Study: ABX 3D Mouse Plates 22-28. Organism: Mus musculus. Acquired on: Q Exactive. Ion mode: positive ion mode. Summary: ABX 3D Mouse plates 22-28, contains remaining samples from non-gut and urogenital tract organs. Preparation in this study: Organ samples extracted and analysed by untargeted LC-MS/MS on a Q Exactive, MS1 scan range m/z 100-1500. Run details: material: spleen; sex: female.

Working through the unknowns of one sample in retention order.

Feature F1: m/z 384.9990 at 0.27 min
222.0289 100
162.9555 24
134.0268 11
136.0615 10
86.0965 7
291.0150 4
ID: Small ions: 136.0615 C5H6N5+, 86.0965 C5H12N+. No formula scored well. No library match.

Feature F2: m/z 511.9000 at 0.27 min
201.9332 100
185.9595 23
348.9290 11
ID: Likely inorganic or metal-containing ion.

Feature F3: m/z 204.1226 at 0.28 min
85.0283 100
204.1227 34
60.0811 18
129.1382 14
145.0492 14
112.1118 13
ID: Tentatively Acetylcarnitine, CC(=O)OC(CC(=O)O)C[N+](C)(C)C or a related isomer (C9H18NO4, [M]+).
Structure candidates for C9H18NO4 [M+H]+, most likely first: Acetylcarnitine, CC(=O)OC(CC(=O)O)C[N+](C)(C)C (30%) | not listed (70%)
Assigned peaks: 60.0811: C3H10N+ loss of C6H8O4 | 85.0283: C4H5O2+ loss of C5H13NO2 | 112.1118: C7H14N+ loss of C2H4O4 | 145.0492: C6H9O4+ loss of C3H9N | 204.1227: C9H18NO4+ (precursor)

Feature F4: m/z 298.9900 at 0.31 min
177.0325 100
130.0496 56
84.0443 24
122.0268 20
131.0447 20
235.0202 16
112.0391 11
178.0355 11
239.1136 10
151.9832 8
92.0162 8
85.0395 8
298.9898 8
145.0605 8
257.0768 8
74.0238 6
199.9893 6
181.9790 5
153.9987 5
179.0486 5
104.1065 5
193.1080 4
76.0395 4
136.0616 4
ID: Small ions: 85.0395 C3H5N2O+, 84.0443 C4H6NO+, 74.0238 C2H4NO2+. No formula scored well. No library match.

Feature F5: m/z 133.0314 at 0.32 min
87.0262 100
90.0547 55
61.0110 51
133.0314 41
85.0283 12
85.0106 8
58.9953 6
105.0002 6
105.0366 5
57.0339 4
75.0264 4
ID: [M+H]+ of C5H8O2S; best candidate, uncertain: 3-methylsulfanyloxolan-2-one, CSC1CCOC1=O.
Structure candidates for C5H8O2S [M+H]+, most likely first: 3-methylsulfanyloxolan-2-one, CSC1CCOC1=O (56%) | not listed (44%)
Assigned peaks: 57.0339: C3H5O+ loss of C2H4OS | 58.9953: C2H3S+ loss of C3H6O2 | 61.0110: C2H5S+ loss of C3H4O2 | 75.0264: C3H7S+ loss of C2H2O2 | 85.0106: C4H5S+ loss of CH4O2 | 85.0283: C4H5O2+ loss of CH4S | 87.0262: C4H7S+ loss of CH2O2 | 105.0002: C3H5O2S+ loss of C2H4 | 105.0366: C4H9OS+ loss of CO | 133.0314: C5H9O2S+ (precursor)

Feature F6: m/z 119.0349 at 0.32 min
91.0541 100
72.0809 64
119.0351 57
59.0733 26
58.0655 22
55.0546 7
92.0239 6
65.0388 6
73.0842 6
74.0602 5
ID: The ion is C5H3N4+. Another ion of the same compound would help confirm this.

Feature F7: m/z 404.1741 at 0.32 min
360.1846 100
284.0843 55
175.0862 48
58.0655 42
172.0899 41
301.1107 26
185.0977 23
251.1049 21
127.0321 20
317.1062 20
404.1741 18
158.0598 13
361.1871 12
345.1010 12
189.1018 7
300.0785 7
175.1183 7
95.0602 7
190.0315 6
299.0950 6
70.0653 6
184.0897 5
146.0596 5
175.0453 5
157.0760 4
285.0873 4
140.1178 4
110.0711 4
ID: Precursor loses CO2 to 360.1846, C3H9N to 345.1010. Small ions: 95.0602 C5H7N2+, 70.0653 C4H8N+, 58.0655 C3H8N+. Formula candidates: C19H26N5O3S+ (score 0.32, explains 96%). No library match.

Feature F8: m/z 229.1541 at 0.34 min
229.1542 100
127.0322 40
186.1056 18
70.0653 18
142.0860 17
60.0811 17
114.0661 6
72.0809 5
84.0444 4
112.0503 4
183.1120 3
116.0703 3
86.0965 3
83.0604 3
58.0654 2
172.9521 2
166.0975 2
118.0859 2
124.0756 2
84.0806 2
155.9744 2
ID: Ion formula probably C11H21N2O3+.

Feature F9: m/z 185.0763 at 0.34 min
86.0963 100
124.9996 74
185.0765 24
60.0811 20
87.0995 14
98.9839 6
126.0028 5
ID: C5H15NO4P, seen as [M]+; assigned to Phosphocholine, C[N+](C)(C)CCOP(=O)([O-])O. The selected precursor is its M+1 isotope peak.

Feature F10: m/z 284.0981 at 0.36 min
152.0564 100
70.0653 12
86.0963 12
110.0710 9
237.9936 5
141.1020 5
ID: [M+H]+ of C10H13N5O5; best candidate, uncertain: Guanosine, Nc1nc2c(ncn2C2OC(CO)C(O)C2O)c(=O)[nH]1. Likely class: Purine nucleosides.
Structure candidates for C10H13N5O5 [M+H]+, most likely first: Guanosine, Nc1nc2c(ncn2C2OC(CO)C(O)C2O)c(=O)[nH]1 (66%) | not listed (34%)
Assigned peaks: 70.0653: C4H8N+ | 110.0710: C5H8N3+ loss of C5H6N2O5 | 141.1020: C7H13N2O+ loss of C3HN3O4 | 152.0564: C5H6N5O+ loss of C5H8O4

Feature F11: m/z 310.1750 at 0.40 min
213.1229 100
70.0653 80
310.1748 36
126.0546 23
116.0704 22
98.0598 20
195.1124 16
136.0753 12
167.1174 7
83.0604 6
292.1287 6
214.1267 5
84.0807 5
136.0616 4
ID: [M+H]+ of C15H23N3O4; probably Pro-Pro-Pro, O=C(O)C1CCCN1C(=O)C1CCCN1C(=O)C1CCCN1 or a near isomer. Likely class: Polypeptides.
Structure candidates for C15H23N3O4 [M+H]+, most likely first: Pro-Pro-Pro, O=C(O)C1CCCN1C(=O)C1CCCN1C(=O)C1CCCN1 (78%) | not listed (22%)
Assigned peaks: 70.0653: C4H8N+ | 83.0604: C4H7N2+ | 84.0807: C5H10N+ | 98.0598: C5H8NO+ | 116.0704: C5H10NO2+ loss of C10H14N2O2 | 126.0546: C6H8NO2+ loss of C9H16N2O2 | 136.0753: C8H10NO+ loss of C7H14N2O3 | 167.1174: C9H15N2O+ loss of C6H9NO3 | 195.1124: C10H15N2O2+ loss of C5H9NO2 | 213.1229: C10H17N2O3+ loss of C5H7NO | 310.1748: C15H24N3O4+ (precursor)

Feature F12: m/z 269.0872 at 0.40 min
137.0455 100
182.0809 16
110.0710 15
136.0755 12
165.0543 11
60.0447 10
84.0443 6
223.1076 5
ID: [M+H]+ of C10H12N4O5, probably Inosine, O=c1nc[nH]c2c1ncn2C1OC(CO)C(O)C1O. Likely class: Purine nucleosides.
Structure candidates for C10H12N4O5 [M+H]+, most likely first: Inosine, O=c1nc[nH]c2c1ncn2C1OC(CO)C(O)C1O (75%) | Allopurinol riboside, OCC1OC(n2ncc3c(O)ncnc32)C(O)C1O (4%) | not listed (21%)
Assigned peaks: 60.0447: C2H6NO+ | 84.0443: C4H6NO+ loss of C6H7N3O4 | 110.0710: C5H8N3+ loss of C5H5NO5 | 136.0755: C8H10NO+ loss of C2H3N3O4 | 137.0455: C5H5N4O+ (piece *n1cnc2c(=O)nc[nH]c21) | 182.0809: C9H12NO3+ loss of CHN3O2

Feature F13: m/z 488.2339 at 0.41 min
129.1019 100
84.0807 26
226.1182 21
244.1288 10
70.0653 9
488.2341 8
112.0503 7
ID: [M+H]+ of C20H33N5O9; probably Ac-SDKP, CC(=O)NC(CO)C(=O)NC(CC(=O)O)C(=O)NC(CCCCN)C(=O)N1CCCC1C(=O)O or a near isomer. Likely class: Polypeptides.
Structure candidates for C20H33N5O9 [M+H]+, most likely first: Ac-SDKP, CC(=O)NC(CO)C(=O)NC(CC(=O)O)C(=O)NC(CCCCN)C(=O)N1CCCC1C(=O)O (71%) | not listed (29%)
Assigned peaks: 70.0653: C4H8N+ | 84.0807: C5H10N+ | 112.0503: C4H6N3O+ | 129.1019: C6H13N2O+ | 226.1182: C10H16N3O3+ | 244.1288: C10H18N3O4+ | 488.2341: C20H34N5O9+ (precursor)

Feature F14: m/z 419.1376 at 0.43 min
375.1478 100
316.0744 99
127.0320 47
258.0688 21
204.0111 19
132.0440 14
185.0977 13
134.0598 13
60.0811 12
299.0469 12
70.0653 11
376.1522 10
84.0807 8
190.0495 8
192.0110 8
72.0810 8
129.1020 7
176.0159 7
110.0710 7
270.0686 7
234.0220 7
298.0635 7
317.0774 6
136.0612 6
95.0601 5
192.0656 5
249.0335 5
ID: Precursor loses CO2 to 375.1478. Formula candidates: C19H23N4O5S+ (score 0.64, explains 96%). The first would be C19H22N4O5S as [M+H]+. Under C19H23N4O5S+: main product ions: 375.1478 C18H23N4O3S+, 316.0744 C15H14N3O3S+, 299.0469 C15H11N2O3S+, 298.0635 C15H12N3O2S+, 270.0686 C14H12N3OS+, 258.0688 C13H12N3OS+, 234.0220 C11H8NO3S+, 204.0111 C10H6NO2S+, 192.0656 C10H10NO3+, 192.0110 C9H6NO2S+, 190.0495 C10H8NO3+, 176.0159 C9H6NOS+, 134.0598 C8H8NO+, 132.0440 C8H6NO+, 129.1020 C6H13N2O+, 127.0320 C5H7N2S+, 110.0710 C5H8N3+, 95.0601 C5H7N2+, 84.0807 C5H10N+, 72.0810 C4H10N+, 70.0653 C4H8N+, 60.0811 C3H10N+. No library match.

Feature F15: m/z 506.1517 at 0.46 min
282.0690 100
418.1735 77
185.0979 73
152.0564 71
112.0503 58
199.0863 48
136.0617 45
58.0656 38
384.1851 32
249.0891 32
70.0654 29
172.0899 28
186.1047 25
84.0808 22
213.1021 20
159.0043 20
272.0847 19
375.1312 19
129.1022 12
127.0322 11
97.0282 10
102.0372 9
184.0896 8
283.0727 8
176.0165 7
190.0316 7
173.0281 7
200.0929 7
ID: Small ions: 136.0617 C5H6N5+, 129.1022 C6H13N2O+, 112.0503 C4H6N3O+, 97.0282 C5H5O2+, 84.0808 C5H10N+, 70.0654 C4H8N+, 58.0656 C3H8N+. No formula scored well. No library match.

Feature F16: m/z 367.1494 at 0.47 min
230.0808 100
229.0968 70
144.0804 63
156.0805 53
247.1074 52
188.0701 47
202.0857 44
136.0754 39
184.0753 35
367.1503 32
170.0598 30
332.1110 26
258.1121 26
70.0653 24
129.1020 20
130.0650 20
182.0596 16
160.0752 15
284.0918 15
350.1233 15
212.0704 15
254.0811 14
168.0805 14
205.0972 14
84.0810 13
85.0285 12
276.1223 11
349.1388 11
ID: Precursor loses NH3 to 350.1233, H2O to 349.1388, C6H10O5 to 205.0972. Formula candidates: C17H23N2O7+ (score 0.92, explains 97%). The first would be C17H22N2O7 as [M+H]+. Under C17H23N2O7+: assigned ions: 350.1233 C17H20NO7+, 349.1388 C17H21N2O6+, 332.1110 C17H18NO6+, 284.0918 C16H14NO4+, 276.1223 C15H18NO4+, 258.1121 C15H16NO3+, 254.0811 C15H12NO3+, 247.1074 C13H15N2O3+, 230.0808 C13H12NO3+, 229.0968 C13H13N2O2+, 205.0972 C11H13N2O2+, 202.0857 C12H12NO2+, 188.0701 C11H10NO2+, 184.0753 C12H10NO+, 182.0596 C12H8NO+, 170.0598 C11H8NO+, 168.0805 C12H10N+, 160.0752 C10H10NO+, 156.0805 C11H10N+, 144.0804 C10H10N+, 136.0754 C8H10NO+, 130.0650 C9H8N+, 129.1020 C6H13N2O+, 85.0285 C4H5O2+, 84.0810 C5H10N+, 70.0653 C4H8N+. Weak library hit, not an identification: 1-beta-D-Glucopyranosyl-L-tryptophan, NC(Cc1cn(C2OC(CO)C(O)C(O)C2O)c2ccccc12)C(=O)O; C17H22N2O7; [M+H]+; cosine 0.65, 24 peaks.

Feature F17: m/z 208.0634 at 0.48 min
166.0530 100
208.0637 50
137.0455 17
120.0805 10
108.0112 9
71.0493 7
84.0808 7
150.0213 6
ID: Ion formula probably C7H14NO4S+. Another ion of the same compound would help confirm this.
Assigned peaks: 71.0493: C4H7O+ loss of C3H7NO3S | 84.0808: C5H10N+ loss of C2H4O4S | 108.0112: C2H6NO2S+ loss of C5H8O2 | 150.0213: C4H8NO3S+ loss of C3H6O | 166.0530: C5H12NO3S+ loss of C2H2O | 208.0637: C7H14NO4S+ (precursor)

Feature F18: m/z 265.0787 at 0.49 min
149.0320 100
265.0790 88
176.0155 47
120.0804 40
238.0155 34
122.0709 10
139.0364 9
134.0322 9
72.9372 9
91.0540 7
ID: [M+Na]+ of C10H14N2O5, probably Thymidine, Cc1cn(C2CC(O)C(CO)O2)c(=O)[nH]c1=O. Likely class: Pyrimidine nucleosides.
Structure candidates for C10H14N2O5 [M+Na]+, most likely first: Thymidine, Cc1cn(C2CC(O)C(CO)O2)c(=O)[nH]c1=O (75%) | not listed (25%)
Assigned peaks: 91.0540: C7H7+ loss of C3H7N2NaO5 | 120.0804: C8H10N+ loss of C2H4NNaO5 | 139.0364: C5H8NaO3+ loss of C5H6N2O2 | 149.0320: C5H6N2NaO2+ loss of C5H8O3 | 265.0790: C10H14N2NaO5+ (precursor)

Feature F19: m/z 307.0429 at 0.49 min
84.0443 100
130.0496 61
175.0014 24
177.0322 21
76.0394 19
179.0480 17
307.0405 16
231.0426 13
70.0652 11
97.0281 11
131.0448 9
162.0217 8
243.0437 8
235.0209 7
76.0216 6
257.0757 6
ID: Precursor loses C5H8O4 to 175.0014. Small ions: 130.0496 C5H8NO3+, 97.0281 C5H5O2+, 84.0443 C4H6NO+, 76.0394 C2H6NO2+, 70.0652 C4H8N+. Formula candidates: C8H12N4O7P+ (score 0.41, explains 75%). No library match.
